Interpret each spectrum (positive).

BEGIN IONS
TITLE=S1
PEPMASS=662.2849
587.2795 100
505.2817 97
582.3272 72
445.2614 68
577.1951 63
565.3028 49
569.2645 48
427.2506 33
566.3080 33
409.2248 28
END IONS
Precursor loses SO3 to 582.3272. Best ion formula, uncertain: C30H48NO13S+. This scan alone may not settle the call. Estimated probability 0.79. Retention 195 s.

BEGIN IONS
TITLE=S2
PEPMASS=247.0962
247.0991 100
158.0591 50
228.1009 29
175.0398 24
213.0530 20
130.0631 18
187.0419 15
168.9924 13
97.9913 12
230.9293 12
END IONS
No formula scored well. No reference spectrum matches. Retention 202 s.

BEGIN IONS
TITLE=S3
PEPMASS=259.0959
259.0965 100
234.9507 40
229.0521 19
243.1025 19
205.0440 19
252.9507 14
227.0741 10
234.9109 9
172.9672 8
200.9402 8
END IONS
Ion formula C15H15O4+; adduct and structure open. This scan alone may not settle the call. Retention 197 s.

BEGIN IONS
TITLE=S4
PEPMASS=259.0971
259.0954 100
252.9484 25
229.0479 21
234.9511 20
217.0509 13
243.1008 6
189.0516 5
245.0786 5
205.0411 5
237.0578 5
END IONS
Precursor loses C3H6 to 217.0509. Fragments: 245.0786 C14H13O4+, 229.0479 C13H9O4+. Best ion formula, uncertain: C15H15O4+. Retention 206 s.

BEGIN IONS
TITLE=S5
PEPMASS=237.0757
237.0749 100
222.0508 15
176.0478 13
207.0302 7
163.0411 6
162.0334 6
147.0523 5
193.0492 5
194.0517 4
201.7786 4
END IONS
No formula scored well. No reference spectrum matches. Retention 200 s.

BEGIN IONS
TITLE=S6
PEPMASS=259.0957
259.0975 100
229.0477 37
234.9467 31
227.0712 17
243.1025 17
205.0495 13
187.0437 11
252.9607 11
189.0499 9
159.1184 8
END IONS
Peaks explained: 229.0477 C13H9O4+, 227.0712 C14H11O3+, 205.0495 C11H9O4+. Best ion formula, uncertain: C15H15O4+. Retention 205 s.

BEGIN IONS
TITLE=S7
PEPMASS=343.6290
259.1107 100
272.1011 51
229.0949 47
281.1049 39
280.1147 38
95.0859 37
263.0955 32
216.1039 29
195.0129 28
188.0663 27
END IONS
Low-mass fragments fit 95.0859 C7H11+. No formula scored well. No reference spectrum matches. Retention 227 s.

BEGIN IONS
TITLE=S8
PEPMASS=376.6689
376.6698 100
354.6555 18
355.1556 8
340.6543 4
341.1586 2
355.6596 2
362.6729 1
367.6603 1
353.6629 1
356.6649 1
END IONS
Likely inorganic or metal-containing ion. Estimated probability 0.80. Retention 219 s.

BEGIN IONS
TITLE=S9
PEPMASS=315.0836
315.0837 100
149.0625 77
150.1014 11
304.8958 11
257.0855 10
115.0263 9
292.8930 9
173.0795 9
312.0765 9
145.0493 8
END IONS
Best ion formula, uncertain: C15H16NaO6+. Another ion of the same compound would help confirm this. Retention 218 s.

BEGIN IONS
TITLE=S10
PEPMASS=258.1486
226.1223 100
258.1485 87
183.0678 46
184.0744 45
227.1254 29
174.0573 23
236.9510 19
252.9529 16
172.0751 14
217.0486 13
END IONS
Precursor loses CH4O to 226.1223. Formula candidates: C16H20NO2+, score 0.57. Top candidate: [M+H]+ of C16H19NO2. Under C16H20NO2+: peaks explained: 226.1223 C15H16NO+, 184.0744 C12H10NO+. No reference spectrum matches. Retention 231 s.

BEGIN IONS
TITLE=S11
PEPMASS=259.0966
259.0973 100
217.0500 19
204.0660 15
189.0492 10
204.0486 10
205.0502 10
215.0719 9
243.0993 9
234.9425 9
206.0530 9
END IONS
Precursor loses C3H6 to 217.0500. Main product ions: 217.0500 C12H9O4+, 205.0502 C11H9O4+. Best ion formula, uncertain: C15H15O4+. Retention 217 s.

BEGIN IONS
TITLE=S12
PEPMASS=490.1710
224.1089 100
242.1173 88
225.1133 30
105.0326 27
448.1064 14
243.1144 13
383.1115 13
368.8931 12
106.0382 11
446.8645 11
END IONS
Best ion formula, uncertain: C24H28NO10+. This scan alone may not settle the call. Retention 191 s.

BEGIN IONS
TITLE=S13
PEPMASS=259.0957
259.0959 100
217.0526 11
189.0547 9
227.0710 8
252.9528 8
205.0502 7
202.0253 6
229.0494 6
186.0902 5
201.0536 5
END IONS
Peaks explained: 227.0710 C14H11O3+, 205.0502 C11H9O4+, 189.0547 C11H9O3+. Ion C15H15O4+, likely [M+H]+ of C15H14O4; structure open. Retention 210 s.

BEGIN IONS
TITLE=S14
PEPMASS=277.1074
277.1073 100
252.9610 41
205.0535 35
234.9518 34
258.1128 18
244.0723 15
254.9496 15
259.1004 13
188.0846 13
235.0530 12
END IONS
Best ion formula, uncertain: C15H17O5+. Retention 220 s.

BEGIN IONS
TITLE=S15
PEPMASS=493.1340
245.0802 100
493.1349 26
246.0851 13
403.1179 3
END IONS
Best ion formula, uncertain: C23H25O12+. Estimated probability 0.89. Retention 221 s.

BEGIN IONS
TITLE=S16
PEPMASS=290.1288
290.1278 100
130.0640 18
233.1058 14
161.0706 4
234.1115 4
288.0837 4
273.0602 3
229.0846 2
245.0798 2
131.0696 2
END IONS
Ion C18H16N3O+, likely [M+H]+ of C18H15N3O; structure open. This scan alone may not settle the call. Estimated probability 0.76. Retention 230 s.
Ranked candidates for C18H15N3O [M+H]+: 0.15 2-(1H-indol-3-ylmethyl)-3-methyl-2,7-naphthyridin-1-one, Cc1cc2ccncc2c(=O)n1Cc1c[nH]c2ccccc12 | 0.85 none of these

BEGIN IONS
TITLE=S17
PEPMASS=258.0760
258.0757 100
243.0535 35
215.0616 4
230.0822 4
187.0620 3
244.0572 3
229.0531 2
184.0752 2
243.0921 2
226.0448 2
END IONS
Best ion formula, uncertain: C14H12NO4+. This scan alone may not settle the call. Estimated probability 0.83. Retention 223 s.

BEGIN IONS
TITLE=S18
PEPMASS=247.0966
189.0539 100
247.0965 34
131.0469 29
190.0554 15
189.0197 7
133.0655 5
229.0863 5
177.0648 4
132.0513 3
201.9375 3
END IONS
Tentatively Diallyl phthalate, C=CCOC(=O)c1ccccc1C(=O)OCC=C (C14H14O4, [M+H]+). This scan alone may not settle the call. Estimated probability 0.52. Retention 228 s.
Ranked candidates for C14H14O4 [M+H]+: 0.52 Diallyl phthalate, C=CCOC(=O)c1ccccc1C(=O)OCC=C | 0.48 none of these

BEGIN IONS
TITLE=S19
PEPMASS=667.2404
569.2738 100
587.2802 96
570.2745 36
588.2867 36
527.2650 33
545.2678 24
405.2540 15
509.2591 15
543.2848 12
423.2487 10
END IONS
Best ion formula, uncertain: C30H44NaO13S+. This scan alone may not settle the call. Estimated probability 0.75. Retention 195 s.

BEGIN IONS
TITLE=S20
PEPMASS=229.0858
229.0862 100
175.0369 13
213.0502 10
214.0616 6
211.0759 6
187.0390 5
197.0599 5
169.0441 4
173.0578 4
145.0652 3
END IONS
Precursor loses H2O to 211.0759, CH4O to 197.0599, C3H6 to 187.0390. Fragment formulas: 211.0759 C14H11O2+, 175.0369 C10H7O3+. Ion formula C14H13O3+; adduct and structure open. Retention 216 s.

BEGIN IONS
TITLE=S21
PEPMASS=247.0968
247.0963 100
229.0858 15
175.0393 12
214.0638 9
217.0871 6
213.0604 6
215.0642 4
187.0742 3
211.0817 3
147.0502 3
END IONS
Precursor loses H2O to 229.0858, CH2O to 217.0871, C2H4O2 to 187.0742. Assigned ions: 229.0858 C14H13O3+, 217.0871 C13H13O3+, 187.0742 C12H11O2+, 175.0393 C10H7O3+. Ion formula C14H15O4+; adduct and structure open. Retention 200 s.

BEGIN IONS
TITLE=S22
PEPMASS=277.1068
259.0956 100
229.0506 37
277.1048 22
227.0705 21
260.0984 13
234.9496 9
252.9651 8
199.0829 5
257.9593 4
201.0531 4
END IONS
Precursor loses H2O to 259.0956. Ion C15H17O5+, likely [M+H]+ of C15H16O5; structure open. This scan alone may not settle the call. Estimated probability 0.76. Retention 211 s.

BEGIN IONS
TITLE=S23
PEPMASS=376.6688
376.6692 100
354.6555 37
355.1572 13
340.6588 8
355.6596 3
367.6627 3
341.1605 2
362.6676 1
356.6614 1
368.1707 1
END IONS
Likely inorganic or metal-containing ion. This scan alone may not settle the call. Estimated probability 0.78. Retention 217 s.

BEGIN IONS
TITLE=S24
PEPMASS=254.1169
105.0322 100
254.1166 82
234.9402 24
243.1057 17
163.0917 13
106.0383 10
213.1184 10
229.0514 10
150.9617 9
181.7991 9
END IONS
Ion formula C16H16NO2+; adduct and structure open. This scan alone may not settle the call. Estimated probability 0.97. Retention 209 s.

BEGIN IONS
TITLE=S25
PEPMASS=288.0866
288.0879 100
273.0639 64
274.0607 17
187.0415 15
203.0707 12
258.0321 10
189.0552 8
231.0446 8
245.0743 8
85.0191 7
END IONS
Ion C15H14NO5+, likely [M+H]+ of C15H13NO5; structure open. This scan alone may not settle the call. Estimated probability 0.93. Retention 219 s.
Ranked candidates for C15H13NO5 [M+H]+: 0.22 Citrusinine II, COc1c(O)cc(O)c2c(=O)c3cccc(O)c3n(C)c12 | 0.04 COc1c(O)cc(OC)c2c(=O)c3cccc(O)c3[nH]c12 (in silico) | 0.74 none of these

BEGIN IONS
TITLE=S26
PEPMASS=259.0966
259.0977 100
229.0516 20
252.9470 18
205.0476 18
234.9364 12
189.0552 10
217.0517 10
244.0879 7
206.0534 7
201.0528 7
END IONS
Fragment formulas: 205.0476 C11H9O4+, 201.0528 C12H9O3+, 189.0552 C11H9O3+. Ion formula C15H15O4+; adduct and structure open. Retention 211 s.

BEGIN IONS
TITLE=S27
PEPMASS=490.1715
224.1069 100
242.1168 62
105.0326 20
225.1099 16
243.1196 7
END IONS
Main product ions: 242.1168 C15H16NO2+, 224.1069 C15H14NO+, 105.0326 C7H5O+. Best ion formula, uncertain: C24H28NO10+. Estimated probability 0.77. Retention 189 s.

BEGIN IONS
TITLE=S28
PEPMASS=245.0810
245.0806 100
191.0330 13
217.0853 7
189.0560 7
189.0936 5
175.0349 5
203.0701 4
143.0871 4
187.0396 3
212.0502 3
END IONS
Precursor loses CO to 217.0853, C2H2O to 203.0701. Assigned ions: 217.0853 C13H13O3+, 203.0701 C12H11O3+, 191.0330 C10H7O4+, 187.0396 C11H7O3+. Ion formula C14H13O4+; adduct and structure open. Retention 230 s.

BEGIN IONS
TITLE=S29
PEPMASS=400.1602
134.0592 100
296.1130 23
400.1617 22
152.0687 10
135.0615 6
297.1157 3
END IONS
Main product ions: 296.1130 C14H18NO6+, 152.0687 C8H10NO2+, 134.0592 C8H8NO+. Best ion formula, uncertain: C18H26NO9+. Estimated probability 0.58. Retention 223 s.
Ranked candidates for C18H25NO9 [M+H]+: 0.11 CNc1ccccc1C(=O)OCC1OC(OC(C)(C)C(=O)O)C(O)C(O)C1O (in silico) | 0.89 none of these

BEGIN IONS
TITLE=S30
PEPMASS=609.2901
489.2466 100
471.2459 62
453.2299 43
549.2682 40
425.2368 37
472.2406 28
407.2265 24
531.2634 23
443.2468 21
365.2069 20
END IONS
Precursor loses C2H4O2 to 549.2682. Best ion formula, uncertain: C31H45O12+. This scan alone may not settle the call. Estimated probability 0.79. Retention 205 s.

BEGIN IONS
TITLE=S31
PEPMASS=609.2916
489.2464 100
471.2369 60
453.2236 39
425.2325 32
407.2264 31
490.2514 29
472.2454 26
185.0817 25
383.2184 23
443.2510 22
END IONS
Best ion formula, uncertain: C31H45O12+. This scan alone may not settle the call. Estimated probability 0.78. Retention 202 s.

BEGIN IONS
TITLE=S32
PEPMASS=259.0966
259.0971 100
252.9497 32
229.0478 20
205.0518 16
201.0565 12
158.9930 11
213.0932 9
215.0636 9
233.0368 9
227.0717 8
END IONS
Best ion formula, uncertain: C15H15O4+. Retention 198 s.

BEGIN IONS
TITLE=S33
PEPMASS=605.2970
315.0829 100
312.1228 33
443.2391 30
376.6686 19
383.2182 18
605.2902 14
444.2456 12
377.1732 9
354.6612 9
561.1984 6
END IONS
Best ion formula, uncertain: C32H45O11+. This scan alone may not settle the call. Estimated probability 0.72. Retention 217 s.
Ranked candidates for C32H44O11 [M+H]+: 0.14 CC(=O)OC1C(c2ccc(=O)oc2)C2(C)CCC3C(CCC4CC(OC5OC(CO)C(O)C(O)C5O)CCC43C)C23OC13 | 0.04 CC(=O)OC1CC2(O)C3CCC4=CC(OC5OC(CO)C(O)C(O)C5O)CCC4(C)C3CCC2(C)C1c1ccc(=O)oc1 | 0.82 none of these

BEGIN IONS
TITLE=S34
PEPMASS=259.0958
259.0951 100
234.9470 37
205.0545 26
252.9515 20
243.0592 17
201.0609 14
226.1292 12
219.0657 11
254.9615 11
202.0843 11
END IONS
Ion formula C15H15O4+; adduct and structure open. This scan alone may not settle the call. Retention 199 s.

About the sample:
Organism or sample type: Citrus sinensis
Instrument: maXis 4G
Preparation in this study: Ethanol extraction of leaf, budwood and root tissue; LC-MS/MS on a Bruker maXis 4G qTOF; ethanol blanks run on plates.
Extract: ethanol
Material: Roots
Strain: Hamlin scion
Study: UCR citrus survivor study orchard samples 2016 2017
